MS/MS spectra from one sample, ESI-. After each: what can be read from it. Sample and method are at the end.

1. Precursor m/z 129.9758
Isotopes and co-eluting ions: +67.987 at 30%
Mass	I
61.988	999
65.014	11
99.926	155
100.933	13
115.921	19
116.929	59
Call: Reads as inorganic or metal-containing ion. tR 12.4 min. Energy setting: 40.

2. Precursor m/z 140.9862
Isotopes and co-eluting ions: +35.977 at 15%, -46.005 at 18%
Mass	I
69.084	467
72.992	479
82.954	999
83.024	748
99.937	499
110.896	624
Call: Reads as inorganic or metal-containing ion. A better scan would help confirm this. tR 12.5 min. Energy setting: 40.

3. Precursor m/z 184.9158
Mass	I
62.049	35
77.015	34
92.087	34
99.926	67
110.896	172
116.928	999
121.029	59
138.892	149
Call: Reads as inorganic or metal-containing ion. The spectrum may be mixed. tR 12.4 min. Energy setting: 40.

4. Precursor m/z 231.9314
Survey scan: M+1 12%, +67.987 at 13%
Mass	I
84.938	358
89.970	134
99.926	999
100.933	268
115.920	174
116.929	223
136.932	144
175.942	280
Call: Reads as inorganic or metal-containing ion. tR 12.5 min. Energy setting: 40.

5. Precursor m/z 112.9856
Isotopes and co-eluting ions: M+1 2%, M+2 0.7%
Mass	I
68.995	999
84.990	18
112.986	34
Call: [M-H]- of C2HF3O2, probably Trifluoroacetic acid, O=C(O)C(F)(F)F. Likely class: Carboxylic acids and derivatives. tR 12.4 min. Energy setting: 40.
Ranked candidates for C2HF3O2 [M-H]-: 0.81 Trifluoroacetic acid, O=C(O)C(F)(F)F; 0.19 not listed
Fragment ions: 112.986 = C2F3O2- (precursor); 68.995 = CF3- (CO2 lost)

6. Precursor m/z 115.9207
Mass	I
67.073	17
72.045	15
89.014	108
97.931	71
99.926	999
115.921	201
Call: Reads as inorganic or metal-containing ion. A better scan would help confirm this. tR 12.4 min. Energy setting: 40.

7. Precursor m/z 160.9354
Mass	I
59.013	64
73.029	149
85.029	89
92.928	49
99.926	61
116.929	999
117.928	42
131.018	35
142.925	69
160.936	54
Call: Reads as inorganic or metal-containing ion. The spectrum may be mixed. tR 12.4 min. Energy setting: 40.

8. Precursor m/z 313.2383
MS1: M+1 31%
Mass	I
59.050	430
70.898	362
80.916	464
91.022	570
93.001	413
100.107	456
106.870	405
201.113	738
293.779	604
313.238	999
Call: Tentative composition C18H33O4-. Much of the strong signal is not assigned to this ion. tR 12.5 min. Energy setting: 40.

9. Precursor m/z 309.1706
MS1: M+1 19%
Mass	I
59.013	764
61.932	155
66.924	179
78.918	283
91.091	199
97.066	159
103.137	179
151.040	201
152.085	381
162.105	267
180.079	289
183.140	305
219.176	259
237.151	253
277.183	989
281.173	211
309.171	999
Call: Composition C17H25O5-; not identified further. tR 12.4 min. Energy setting: 40.
Ranked candidates for C17H26O5 [M-H]-: 0.05 10-Oxo-dihydrobotrydial, CC(=O)OC1CC(C)C2C(=O)OCC3(C)CC(C)(C)C1C23O; 0.04 10-dehydroxy dihydrobotrydialone, CC(=O)OC1CC(C)C2COC(=O)C3(C)CC(C)(C)C1C23O; 0.03 Botrydial, CC(=O)OC1CC(C)C(C=O)C2(O)C1C(C)(C)CC2(C)C=O; 0.88 not listed
Fragment ions: 309.171 = C17H25O5- (precursor); 219.176 = C15H23O- (C2H2O4 lost); 183.140 = C11H19O2- (C6H6O3 lost); 180.079 = C10H12O3-•; 162.105 = C11H14O-•; 152.085 = C9H12O2-•; 151.040 = C8H7O3- (C9H18O2 lost); 97.066 = C6H9O-; 59.013 = C2H3O2-

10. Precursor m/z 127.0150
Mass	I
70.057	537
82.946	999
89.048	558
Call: Tentative composition C4H3N2O3-. The spectrum may be mixed. tR 12.4 min. Energy setting: 40.

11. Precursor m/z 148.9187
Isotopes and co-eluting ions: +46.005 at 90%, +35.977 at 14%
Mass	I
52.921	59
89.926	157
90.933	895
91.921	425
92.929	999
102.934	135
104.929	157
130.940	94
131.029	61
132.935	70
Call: Reads as inorganic or metal-containing ion. tR 12.4 min. Energy setting: 40.

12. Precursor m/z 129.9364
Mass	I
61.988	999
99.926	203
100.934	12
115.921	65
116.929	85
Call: Reads as inorganic or metal-containing ion. The spectrum may be mixed. tR 12.5 min. Energy setting: 40.

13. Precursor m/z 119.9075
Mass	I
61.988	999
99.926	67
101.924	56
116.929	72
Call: Reads as inorganic or metal-containing ion. tR 12.5 min. Energy setting: 40.

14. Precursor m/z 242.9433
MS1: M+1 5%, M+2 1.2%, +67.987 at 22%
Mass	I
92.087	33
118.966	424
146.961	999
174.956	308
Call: Reads as inorganic or metal-containing ion. A better scan would help confirm this. tR 12.4 min. Energy setting: 40.

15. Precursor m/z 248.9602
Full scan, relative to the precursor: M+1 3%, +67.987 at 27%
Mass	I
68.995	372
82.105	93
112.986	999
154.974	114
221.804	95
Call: Composition C10H2O6P-; not identified further. May be an in-source fragment. Much of the strong signal is not assigned to this ion. tR 12.4 min. Energy setting: 40.

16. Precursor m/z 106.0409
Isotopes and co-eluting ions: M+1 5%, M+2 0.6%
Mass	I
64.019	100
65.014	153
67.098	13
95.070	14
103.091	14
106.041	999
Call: C5H4N3-; most likely C5H5N3 as [M-H]-. No structure assigned. tR 12.4 min. Energy setting: 40.
Fragment ions: 106.041 = C5H4N3- (precursor); 65.014 = C3HN2- (C2H3N lost); 64.019 = C4H2N- (CH2N2 lost)

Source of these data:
Source: Canis lupus familiaris
MS platform: Thermo Q Exactive Orbitrap
Study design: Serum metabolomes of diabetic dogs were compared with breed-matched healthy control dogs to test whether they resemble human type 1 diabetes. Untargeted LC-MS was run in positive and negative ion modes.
Material: serum
Sample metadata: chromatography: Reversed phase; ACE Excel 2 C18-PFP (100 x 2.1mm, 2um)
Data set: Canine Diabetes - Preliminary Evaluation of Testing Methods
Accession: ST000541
